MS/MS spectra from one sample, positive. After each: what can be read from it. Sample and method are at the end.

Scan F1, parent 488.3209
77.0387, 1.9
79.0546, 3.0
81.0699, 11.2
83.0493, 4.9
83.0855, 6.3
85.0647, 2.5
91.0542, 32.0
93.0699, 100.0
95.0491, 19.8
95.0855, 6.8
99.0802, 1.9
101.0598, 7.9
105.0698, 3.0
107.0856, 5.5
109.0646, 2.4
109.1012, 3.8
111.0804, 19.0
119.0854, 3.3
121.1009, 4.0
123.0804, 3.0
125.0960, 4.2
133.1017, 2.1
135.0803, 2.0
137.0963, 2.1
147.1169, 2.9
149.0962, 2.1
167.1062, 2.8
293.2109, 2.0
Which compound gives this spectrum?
Candidate ion formulas, none certain: C25H46NO8+, score 0.71. Under C25H46NO8+: assigned ions: 125.0960 C8H13O+, 111.0804 C7H11O+, 107.0856 C8H11+, 101.0598 C5H9O2+, 95.0855 C7H11+, 95.0491 C6H7O+, 93.0699 C7H9+, 91.0542 C7H7+, 83.0855 C6H11+, 83.0493 C5H7O+, 81.0699 C6H9+. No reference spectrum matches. Elutes at 5.7 min.

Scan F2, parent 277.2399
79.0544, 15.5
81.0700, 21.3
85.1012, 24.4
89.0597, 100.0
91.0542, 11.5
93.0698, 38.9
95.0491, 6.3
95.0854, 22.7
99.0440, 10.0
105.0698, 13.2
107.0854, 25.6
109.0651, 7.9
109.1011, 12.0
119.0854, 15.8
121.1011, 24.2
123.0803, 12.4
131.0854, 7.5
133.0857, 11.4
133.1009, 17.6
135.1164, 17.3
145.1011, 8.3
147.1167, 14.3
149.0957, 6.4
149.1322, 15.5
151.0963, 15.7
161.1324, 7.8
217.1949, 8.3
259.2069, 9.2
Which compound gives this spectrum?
Small ions: 85.1012 C6H13+. Formula: undetermined. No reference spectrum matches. Elutes at 5.5 min.

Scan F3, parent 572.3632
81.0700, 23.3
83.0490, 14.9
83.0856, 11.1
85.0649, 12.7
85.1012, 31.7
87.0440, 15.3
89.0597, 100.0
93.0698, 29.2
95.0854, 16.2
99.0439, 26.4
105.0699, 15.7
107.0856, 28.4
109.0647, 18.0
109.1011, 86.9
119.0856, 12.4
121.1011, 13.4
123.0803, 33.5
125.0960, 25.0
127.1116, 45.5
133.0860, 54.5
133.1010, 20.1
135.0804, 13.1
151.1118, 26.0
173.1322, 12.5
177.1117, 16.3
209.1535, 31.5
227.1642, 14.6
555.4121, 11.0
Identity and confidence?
Candidate ion formulas, none certain: C26H54NO12+, score 0.77. The first would be C26H50O12 as [M+NH4]+. Under C26H54NO12+: fragment formulas: 227.1642 C13H23O3+, 209.1535 C13H21O2+, 177.1117 C8H17O4+, 173.1322 C13H17+, 151.1118 C10H15O+, 133.1010 C10H13+, 133.0860 C6H13O3+, 127.1116 C8H15O+, 125.0960 C8H13O+, 121.1011 C9H13+, 119.0856 C9H11+, 109.1011 C8H13+, 109.0647 C7H9O+, 107.0856 C8H11+, 105.0699 C8H9+, 99.0439 C5H7O2+, 95.0854 C7H11+, 93.0698 C7H9+, 89.0597 C4H9O2+, 87.0440 C4H7O2+, 85.1012 C6H13+, 85.0649 C5H9O+, 83.0856 C6H11+, 83.0490 C5H7O+, 81.0700 C6H9+. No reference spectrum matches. Elutes at 5.7 min.

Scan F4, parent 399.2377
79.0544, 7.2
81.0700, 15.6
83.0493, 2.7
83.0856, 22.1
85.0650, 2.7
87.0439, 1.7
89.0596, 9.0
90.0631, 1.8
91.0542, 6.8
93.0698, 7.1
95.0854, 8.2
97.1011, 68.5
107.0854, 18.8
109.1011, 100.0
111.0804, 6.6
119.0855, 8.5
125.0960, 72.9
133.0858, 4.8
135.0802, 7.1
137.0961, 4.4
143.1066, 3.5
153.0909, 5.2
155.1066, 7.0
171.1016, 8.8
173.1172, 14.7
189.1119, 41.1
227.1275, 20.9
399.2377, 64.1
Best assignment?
C21H35O7+; most likely C21H34O7 as [M+H]+. No structure assigned. Elutes at 5.5 min.
Fragment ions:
  399.2377 C21H35O7+ precursor
  227.1275 C12H19O4+
  189.1119 C9H17O4+
  173.1172 C9H17O3+
  171.1016 C9H15O3+
  155.1066 C9H15O2+
  153.0909 C9H13O2+
  137.0961 C9H13O+
  133.0858 C6H13O3+
  125.0960 C8H13O+
  119.0855 C9H11+
  111.0804 C7H11O+
  109.1011 C8H13+
  107.0854 C8H11+
  97.1011 C7H13+
  95.0854 C7H11+
  93.0698 C7H9+
  91.0542 C7H7+
  89.0596 C4H9O2+
  83.0856 C6H11+
  81.0700 C6H9+
  79.0544 C6H7+

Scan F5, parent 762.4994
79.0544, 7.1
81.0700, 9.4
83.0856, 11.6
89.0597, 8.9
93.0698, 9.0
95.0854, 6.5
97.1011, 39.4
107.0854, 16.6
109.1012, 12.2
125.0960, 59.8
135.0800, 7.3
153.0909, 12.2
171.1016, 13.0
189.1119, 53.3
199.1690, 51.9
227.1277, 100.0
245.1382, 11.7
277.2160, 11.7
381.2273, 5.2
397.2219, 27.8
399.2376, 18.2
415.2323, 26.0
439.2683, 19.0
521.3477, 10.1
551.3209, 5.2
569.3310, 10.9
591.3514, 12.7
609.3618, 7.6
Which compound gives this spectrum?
C39H72NO13+; most likely C39H68O13 as [M+NH4]+. No structure assigned. Elutes at 5.6 min.
Fragment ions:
  439.2683 C24H39O7+
  415.2323 C21H35O8+
  399.2376 C21H35O7+
  397.2219 C21H33O7+
  381.2273 C21H33O6+
  277.2160 C18H29O2+
  245.1382 C12H21O5+
  227.1277 C12H19O4+
  199.1690 C12H23O2+
  189.1119 C9H17O4+
  171.1016 C9H15O3+
  153.0909 C9H13O2+
  125.0960 C8H13O+
  109.1012 C8H13+
  107.0854 C8H11+
  97.1011 C7H13+
  95.0854 C7H11+
  93.0698 C7H9+
  89.0597 C4H9O2+
  83.0856 C6H11+
  81.0700 C6H9+
  79.0544 C6H7+

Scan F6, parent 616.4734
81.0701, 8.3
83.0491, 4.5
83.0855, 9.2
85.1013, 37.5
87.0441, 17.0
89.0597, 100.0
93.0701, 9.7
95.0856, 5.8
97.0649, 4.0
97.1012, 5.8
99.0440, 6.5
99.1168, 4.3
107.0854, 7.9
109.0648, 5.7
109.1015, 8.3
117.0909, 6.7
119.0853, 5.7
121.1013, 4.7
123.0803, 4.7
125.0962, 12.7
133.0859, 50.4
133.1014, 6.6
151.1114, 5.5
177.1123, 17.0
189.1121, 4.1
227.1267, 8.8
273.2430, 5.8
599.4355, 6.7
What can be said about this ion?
Small ions: 133.1014 C10H13+, 133.0859 C6H13O3+, 125.0962 C8H13O+, 119.0853 C9H11+, 117.0909 C6H13O2+, 109.1015 C8H13+, 109.0648 C7H9O+, 107.0854 C8H11+, 99.0440 C5H7O2+, 97.1012 C7H13+, 95.0856 C7H11+, 93.0701 C7H9+, 89.0597 C4H9O2+, 87.0441 C4H7O2+, 85.1013 C6H13+, 83.0855 C6H11+, 81.0701 C6H9+. Formula: undetermined. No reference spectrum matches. Elutes at 5.7 min.

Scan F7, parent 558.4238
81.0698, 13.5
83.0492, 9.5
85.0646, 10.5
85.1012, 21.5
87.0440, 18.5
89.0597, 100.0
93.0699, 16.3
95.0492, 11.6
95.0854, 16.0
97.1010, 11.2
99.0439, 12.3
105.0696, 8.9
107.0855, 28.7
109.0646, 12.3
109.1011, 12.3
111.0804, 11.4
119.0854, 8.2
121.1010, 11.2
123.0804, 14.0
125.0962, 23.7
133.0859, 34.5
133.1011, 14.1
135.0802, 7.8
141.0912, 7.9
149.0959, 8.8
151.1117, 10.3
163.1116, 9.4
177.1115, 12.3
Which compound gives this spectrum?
[M+NH4]+ of C27H56O10; best candidate, uncertain: CCCCCCCCCOCCOCCOCCOCCOCCOCCOCCOCCOCCO. This scan alone may not settle the call. Elutes at 5.6 min.
Fragment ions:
  177.1115 C8H17O4+
  163.1116 C11H15O+
  151.1117 C10H15O+
  149.0959 C10H13O+
  141.0912 C8H13O2+
  133.1011 C10H13+
  133.0859 C6H13O3+
  125.0962 C8H13O+
  121.1010 C9H13+
  119.0854 C9H11+
  111.0804 C7H11O+
  109.1011 C8H13+
  109.0646 C7H9O+
  107.0855 C8H11+
  105.0696 C8H9+
  99.0439 C5H7O2+
  97.1010 C7H13+
  95.0854 C7H11+
  95.0492 C6H7O+
  93.0699 C7H9+
  89.0597 C4H9O2+
  87.0440 C4H7O2+
  85.1012 C6H13+
  85.0646 C5H9O+
  83.0492 C5H7O+
  81.0698 C6H9+
Structure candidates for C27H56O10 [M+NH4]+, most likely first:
  CCCCCCCCCOCCOCCOCCOCCOCCOCCOCCOCCOCCO: 0.60
  none of these: 0.40

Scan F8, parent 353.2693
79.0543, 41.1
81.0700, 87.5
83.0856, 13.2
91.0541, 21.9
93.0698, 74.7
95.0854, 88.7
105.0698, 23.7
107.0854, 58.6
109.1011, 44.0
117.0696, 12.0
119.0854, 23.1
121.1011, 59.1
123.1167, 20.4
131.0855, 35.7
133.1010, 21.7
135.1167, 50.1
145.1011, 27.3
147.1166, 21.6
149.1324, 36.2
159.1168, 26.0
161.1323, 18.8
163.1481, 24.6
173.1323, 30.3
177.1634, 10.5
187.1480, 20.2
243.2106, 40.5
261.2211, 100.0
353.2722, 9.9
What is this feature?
A weak lead: MG 18:3, C21H36O4, [M+H]+. Elutes at 5.5 min.
Fragment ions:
  353.2722 C21H37O4+ precursor
  261.2211 C18H29O+ (C3H8O3 lost)
  243.2106 C18H27+
  187.1480 C14H19+
  177.1634 C13H21+
  173.1323 C13H17+
  163.1481 C12H19+
  161.1323 C12H17+
  159.1168 C12H15+
  149.1324 C11H17+
  147.1166 C11H15+
  145.1011 C11H13+
  135.1167 C10H15+
  133.1010 C10H13+
  131.0855 C10H11+
  123.1167 C9H15+
  121.1011 C9H13+
  119.0854 C9H11+
  117.0696 C9H9+
  109.1011 C8H13+
  107.0854 C8H11+
  105.0698 C8H9+
  95.0854 C7H11+
  93.0698 C7H9+
  91.0541 C7H7+
  83.0856 C6H11+
  81.0700 C6H9+
  79.0543 C6H7+

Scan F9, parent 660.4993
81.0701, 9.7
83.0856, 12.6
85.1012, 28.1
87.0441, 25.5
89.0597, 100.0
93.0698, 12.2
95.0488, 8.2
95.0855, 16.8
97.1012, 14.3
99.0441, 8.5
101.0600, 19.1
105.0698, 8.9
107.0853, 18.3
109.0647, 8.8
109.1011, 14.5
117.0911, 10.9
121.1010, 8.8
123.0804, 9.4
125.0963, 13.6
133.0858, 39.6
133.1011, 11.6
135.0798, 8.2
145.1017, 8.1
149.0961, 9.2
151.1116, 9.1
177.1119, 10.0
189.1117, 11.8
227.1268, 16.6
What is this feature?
Small ions: 151.1116 C10H15O+, 149.0961 C10H13O+, 145.1017 C11H13+, 133.1011 C10H13+, 133.0858 C6H13O3+, 125.0963 C8H13O+, 121.1010 C9H13+, 117.0911 C6H13O2+, 109.1011 C8H13+, 109.0647 C7H9O+, 107.0853 C8H11+, 105.0698 C8H9+, 101.0600 C5H9O2+, 99.0441 C5H7O2+, 97.1012 C7H13+, 95.0855 C7H11+, 93.0698 C7H9+, 89.0597 C4H9O2+, 87.0441 C4H7O2+, 85.1012 C6H13+, 83.0856 C6H11+, 81.0701 C6H9+. Formula: undetermined. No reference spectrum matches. Elutes at 5.7 min.

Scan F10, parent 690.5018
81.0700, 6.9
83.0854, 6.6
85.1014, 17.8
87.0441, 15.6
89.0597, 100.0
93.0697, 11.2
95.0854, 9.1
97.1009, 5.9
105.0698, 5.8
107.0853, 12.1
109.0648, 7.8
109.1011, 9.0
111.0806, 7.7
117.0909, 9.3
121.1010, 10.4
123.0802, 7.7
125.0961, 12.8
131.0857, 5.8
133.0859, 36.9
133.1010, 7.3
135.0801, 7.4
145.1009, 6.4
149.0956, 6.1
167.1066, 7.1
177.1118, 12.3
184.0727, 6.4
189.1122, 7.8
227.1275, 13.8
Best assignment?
C33H72NO13+; most likely C33H68O13 as [M+NH4]+. No structure assigned. Class: Organooxygen compounds. This scan alone may not settle the call. Elutes at 5.6 min.
Fragment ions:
  227.1275 C12H19O4+
  189.1122 C9H17O4+
  177.1118 C8H17O4+
  167.1066 C10H15O2+
  149.0956 C10H13O+
  145.1009 C11H13+
  133.1010 C10H13+
  133.0859 C6H13O3+
  131.0857 C10H11+
  125.0961 C8H13O+
  121.1010 C9H13+
  117.0909 C6H13O2+
  111.0806 C7H11O+
  109.1011 C8H13+
  109.0648 C7H9O+
  107.0853 C8H11+
  105.0698 C8H9+
  97.1009 C7H13+
  95.0854 C7H11+
  93.0697 C7H9+
  89.0597 C4H9O2+
  87.0441 C4H7O2+
  85.1014 C6H13+
  83.0854 C6H11+
  81.0700 C6H9+
Structure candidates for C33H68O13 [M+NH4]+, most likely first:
  CCCCCCCCCOCCOCCOCCOCCOCCOCCOCCOCCOCCOCCOCCOCCO: 0.40
  none of these: 0.60

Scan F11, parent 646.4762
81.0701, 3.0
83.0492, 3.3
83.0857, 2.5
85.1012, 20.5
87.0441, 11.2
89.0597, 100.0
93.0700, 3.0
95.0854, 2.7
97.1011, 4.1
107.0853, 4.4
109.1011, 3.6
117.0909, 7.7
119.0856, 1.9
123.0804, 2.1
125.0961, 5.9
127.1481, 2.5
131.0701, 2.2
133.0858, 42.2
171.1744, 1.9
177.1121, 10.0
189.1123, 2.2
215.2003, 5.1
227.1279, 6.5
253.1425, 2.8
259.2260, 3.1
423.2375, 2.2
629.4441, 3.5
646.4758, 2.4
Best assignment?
[M+NH4]+ of C31H64O12; a weak lead is CCCCCCCCCOCCOCCOCCOCCOCCOCCOCCOCCOCCOCCOCCO or something close to it. Elutes at 5.6 min.
Fragment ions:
  646.4758 C31H68NO12+ precursor
  227.1279 C12H19O4+
  215.2003 C13H27O2+
  177.1121 C8H17O4+
  133.0858 C6H13O3+
  125.0961 C8H13O+
  117.0909 C6H13O2+
  107.0853 C8H11+
  97.1011 C7H13+
  89.0597 C4H9O2+
  87.0441 C4H7O2+
  85.1012 C6H13+
Structure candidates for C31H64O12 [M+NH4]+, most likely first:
  CCCCCCCCCOCCOCCOCCOCCOCCOCCOCCOCCOCCOCCOCCO: 0.36
  none of these: 0.64

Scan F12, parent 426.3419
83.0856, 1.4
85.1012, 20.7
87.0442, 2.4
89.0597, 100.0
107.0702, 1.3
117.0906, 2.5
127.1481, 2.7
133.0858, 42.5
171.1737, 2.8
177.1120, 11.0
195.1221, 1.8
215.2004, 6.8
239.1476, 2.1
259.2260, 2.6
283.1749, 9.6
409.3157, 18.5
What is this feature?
[M+NH4]+ of C21H44O7; best candidate, uncertain: CCCCCCCCCOCCOCCOCCOCCOCCOCCO. Elutes at 5.5 min.
Fragment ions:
  409.3157 C21H45O7+ (NH3 lost)
  283.1749 C12H27O7+
  215.2004 C13H27O2+
  177.1120 C8H17O4+
  133.0858 C6H13O3+
  89.0597 C4H9O2+
  85.1012 C6H13+
Structure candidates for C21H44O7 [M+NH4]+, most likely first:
  CCCCCCCCCOCCOCCOCCOCCOCCOCCO: 0.66
  none of these: 0.34

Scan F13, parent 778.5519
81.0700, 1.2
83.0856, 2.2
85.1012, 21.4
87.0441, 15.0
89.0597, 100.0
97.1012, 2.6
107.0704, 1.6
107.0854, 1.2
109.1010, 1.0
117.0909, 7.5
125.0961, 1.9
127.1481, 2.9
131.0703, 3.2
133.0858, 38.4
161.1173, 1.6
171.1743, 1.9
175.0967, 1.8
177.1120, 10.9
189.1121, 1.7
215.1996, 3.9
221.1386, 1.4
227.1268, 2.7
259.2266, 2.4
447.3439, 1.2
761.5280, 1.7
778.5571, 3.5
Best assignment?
[M+NH4]+ of C37H76O15; a weak lead is CCCCCCCCCOCCOCCOCCOCCOCCOCCOCCOCCOCCOCCOCCOCCOCCOCCO or something close to it. Elutes at 5.5 min.
Fragment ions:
  778.5571 C37H80NO15+ precursor
  177.1120 C8H17O4+
  133.0858 C6H13O3+
  117.0909 C6H13O2+
  89.0597 C4H9O2+
  87.0441 C4H7O2+
  85.1012 C6H13+
Structure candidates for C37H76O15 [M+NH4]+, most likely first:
  CCCCCCCCCOCCOCCOCCOCCOCCOCCOCCOCCOCCOCCOCCOCCOCCOCCO: 0.38
  none of these: 0.62

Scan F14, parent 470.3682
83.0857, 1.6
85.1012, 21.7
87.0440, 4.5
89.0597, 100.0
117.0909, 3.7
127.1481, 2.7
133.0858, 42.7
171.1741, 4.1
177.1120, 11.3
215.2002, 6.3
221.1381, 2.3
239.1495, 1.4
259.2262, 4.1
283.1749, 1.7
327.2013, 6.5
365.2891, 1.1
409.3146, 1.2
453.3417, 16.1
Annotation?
[M+NH4]+ of C23H48O8; best candidate, uncertain: CCCCCCCCCOCCOCCOCCOCCOCCOCCOCCO. Class: Organooxygen compounds. Elutes at 5.5 min.
Fragment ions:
  453.3417 C23H49O8+ (NH3 lost)
  327.2013 C14H31O8+
  215.2002 C13H27O2+
  177.1120 C8H17O4+
  171.1741 C11H23O+
  133.0858 C6H13O3+
  89.0597 C4H9O2+
  87.0440 C4H7O2+
  85.1012 C6H13+
Structure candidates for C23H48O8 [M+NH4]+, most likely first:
  CCCCCCCCCOCCOCCOCCOCCOCCOCCOCCO: 0.62
  none of these: 0.38

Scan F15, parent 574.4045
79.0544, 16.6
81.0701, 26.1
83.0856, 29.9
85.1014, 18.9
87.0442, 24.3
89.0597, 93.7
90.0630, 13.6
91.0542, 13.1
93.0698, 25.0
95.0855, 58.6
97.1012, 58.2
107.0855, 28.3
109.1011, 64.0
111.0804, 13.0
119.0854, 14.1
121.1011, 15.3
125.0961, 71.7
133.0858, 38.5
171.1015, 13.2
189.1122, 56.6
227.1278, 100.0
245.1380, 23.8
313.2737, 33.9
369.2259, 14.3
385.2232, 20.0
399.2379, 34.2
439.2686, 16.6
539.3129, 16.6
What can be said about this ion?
Small ions: 171.1015 C9H15O3+, 133.0858 C6H13O3+, 125.0961 C8H13O+, 121.1011 C9H13+, 119.0854 C9H11+, 111.0804 C7H11O+, 109.1011 C8H13+, 107.0855 C8H11+, 97.1012 C7H13+, 95.0855 C7H11+, 93.0698 C7H9+, 91.0542 C7H7+, 89.0597 C4H9O2+, 87.0442 C4H7O2+, 85.1014 C6H13+, 83.0856 C6H11+, 81.0701 C6H9+, 79.0544 C6H7+. Candidate ion formulas, none certain: C29H56N3O8+, score 0.14. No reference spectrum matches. Elutes at 5.8 min.

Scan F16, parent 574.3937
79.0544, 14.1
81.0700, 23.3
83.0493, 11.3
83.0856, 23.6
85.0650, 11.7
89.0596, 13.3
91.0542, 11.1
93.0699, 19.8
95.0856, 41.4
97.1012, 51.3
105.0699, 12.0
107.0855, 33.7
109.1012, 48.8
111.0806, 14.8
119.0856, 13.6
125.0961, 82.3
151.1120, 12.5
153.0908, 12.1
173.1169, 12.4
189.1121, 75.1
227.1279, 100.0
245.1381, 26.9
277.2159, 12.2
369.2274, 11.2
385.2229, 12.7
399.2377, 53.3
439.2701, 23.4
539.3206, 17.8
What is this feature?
Small ions: 151.1120 C10H15O+, 125.0961 C8H13O+, 119.0856 C9H11+, 111.0806 C7H11O+, 109.1012 C8H13+, 107.0855 C8H11+, 105.0699 C8H9+, 97.1012 C7H13+, 95.0856 C7H11+, 93.0699 C7H9+, 91.0542 C7H7+, 89.0596 C4H9O2+, 85.0650 C5H9O+, 83.0856 C6H11+, 83.0493 C5H7O+, 81.0700 C6H9+, 79.0544 C6H7+. Candidate ion formulas, none certain: C30H56NO9+, score 0.35. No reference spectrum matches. Elutes at 5.7 min.

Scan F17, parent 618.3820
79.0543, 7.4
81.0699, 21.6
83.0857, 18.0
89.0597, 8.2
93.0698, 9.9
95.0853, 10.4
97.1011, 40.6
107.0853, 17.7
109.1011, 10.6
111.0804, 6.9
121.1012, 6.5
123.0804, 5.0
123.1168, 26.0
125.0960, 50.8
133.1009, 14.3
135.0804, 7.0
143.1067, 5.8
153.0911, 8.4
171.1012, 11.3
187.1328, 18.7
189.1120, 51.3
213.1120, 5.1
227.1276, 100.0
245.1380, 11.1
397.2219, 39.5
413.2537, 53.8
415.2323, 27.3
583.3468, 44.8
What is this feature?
Best ion formula, uncertain: C31H56NO11+. Elutes at 5.6 min.
Fragment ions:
  583.3468 C31H51O10+ (H2O + NH3 lost)
  415.2323 C21H35O8+
  413.2537 C22H37O7+
  397.2219 C21H33O7+
  245.1380 C12H21O5+
  227.1276 C12H19O4+
  213.1120 C11H17O4+
  189.1120 C9H17O4+
  187.1328 C10H19O3+
  171.1012 C9H15O3+
  153.0911 C9H13O2+
  143.1067 C8H15O2+
  133.1009 C10H13+
  125.0960 C8H13O+
  123.1168 C9H15+
  121.1012 C9H13+
  111.0804 C7H11O+
  109.1011 C8H13+
  107.0853 C8H11+
  97.1011 C7H13+
  95.0853 C7H11+
  93.0698 C7H9+
  89.0597 C4H9O2+
  83.0857 C6H11+
  81.0699 C6H9+
  79.0543 C6H7+

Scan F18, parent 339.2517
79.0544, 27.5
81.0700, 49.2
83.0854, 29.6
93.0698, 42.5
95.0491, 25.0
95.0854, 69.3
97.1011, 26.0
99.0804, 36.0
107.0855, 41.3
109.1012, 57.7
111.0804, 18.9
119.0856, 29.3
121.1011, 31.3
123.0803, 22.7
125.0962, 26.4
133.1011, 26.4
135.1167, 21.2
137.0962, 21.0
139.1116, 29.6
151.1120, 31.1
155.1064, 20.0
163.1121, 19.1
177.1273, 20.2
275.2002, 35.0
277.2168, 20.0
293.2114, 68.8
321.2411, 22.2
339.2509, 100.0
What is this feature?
A weak lead: FA 18:3;O2 ethyl ester, C20H34O4, [M+H]+. Elutes at 5.6 min.
Fragment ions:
  339.2509 C20H35O4+ precursor
  321.2411 C20H33O3+ (H2O lost)
  293.2114 C18H29O3+ (C2H6O lost)
  277.2168 C18H29O2+ (C2H6O2 lost)
  275.2002 C18H27O2+ (C2H8O2 lost)
  177.1273 C12H17O+
  163.1121 C11H15O+
  155.1064 C9H15O2+
  151.1120 C10H15O+
  139.1116 C9H15O+
  137.0962 C9H13O+
  135.1167 C10H15+
  133.1011 C10H13+
  125.0962 C8H13O+
  121.1011 C9H13+
  119.0856 C9H11+
  111.0804 C7H11O+
  109.1012 C8H13+
  107.0855 C8H11+
  99.0804 C6H11O+
  97.1011 C7H13+
  95.0854 C7H11+
  95.0491 C6H7O+
  93.0698 C7H9+
  83.0854 C6H11+
  81.0700 C6H9+
  79.0544 C6H7+

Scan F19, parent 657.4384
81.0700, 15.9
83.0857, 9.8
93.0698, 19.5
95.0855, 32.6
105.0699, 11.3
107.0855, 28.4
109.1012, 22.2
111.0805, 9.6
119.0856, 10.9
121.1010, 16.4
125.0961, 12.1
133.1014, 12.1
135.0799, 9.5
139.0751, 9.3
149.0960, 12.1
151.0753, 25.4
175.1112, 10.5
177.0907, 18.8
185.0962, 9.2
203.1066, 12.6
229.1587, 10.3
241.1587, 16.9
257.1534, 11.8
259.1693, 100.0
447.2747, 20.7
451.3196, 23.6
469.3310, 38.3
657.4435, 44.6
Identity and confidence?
Small ions: 149.0960 C10H13O+, 133.1014 C10H13+, 125.0961 C8H13O+, 121.1010 C9H13+, 119.0856 C9H11+, 111.0805 C7H11O+, 109.1012 C8H13+, 107.0855 C8H11+, 105.0699 C8H9+, 95.0855 C7H11+, 93.0698 C7H9+, 83.0857 C6H11+, 81.0700 C6H9+. Candidate ion formulas, none certain: C39H61O8+, score 0.16. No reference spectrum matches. Elutes at 5.7 min.

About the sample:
Species named by the depositors: Homo sapiens
Mass spectrometer: Q Exactive
Sample: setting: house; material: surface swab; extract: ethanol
Data set: Homechem LCMS data
MassIVE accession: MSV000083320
